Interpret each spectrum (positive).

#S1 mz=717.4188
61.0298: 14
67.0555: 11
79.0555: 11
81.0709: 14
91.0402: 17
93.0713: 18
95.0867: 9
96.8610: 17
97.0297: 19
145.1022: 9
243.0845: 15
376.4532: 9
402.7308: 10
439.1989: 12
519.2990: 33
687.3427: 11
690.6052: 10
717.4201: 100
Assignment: By mass alone: 145.1022 C11H13+, 97.0297 C5H5O2+, 95.0867 C7H11+, 91.0402 C3H7O3+, 81.0709 C6H9+, 79.0555 C6H7+.

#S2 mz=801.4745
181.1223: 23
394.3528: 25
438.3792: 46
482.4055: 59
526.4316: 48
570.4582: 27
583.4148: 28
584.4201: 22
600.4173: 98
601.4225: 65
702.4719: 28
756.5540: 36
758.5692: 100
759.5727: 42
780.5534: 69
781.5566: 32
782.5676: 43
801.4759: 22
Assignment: Not annotated.

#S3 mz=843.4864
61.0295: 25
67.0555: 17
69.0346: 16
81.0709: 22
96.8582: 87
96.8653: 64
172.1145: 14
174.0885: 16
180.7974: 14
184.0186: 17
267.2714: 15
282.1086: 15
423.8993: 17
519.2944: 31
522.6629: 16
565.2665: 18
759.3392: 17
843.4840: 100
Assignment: By mass alone: 81.0709 C6H9+, 69.0346 C4H5O+, 61.0295 C2H5O2+.
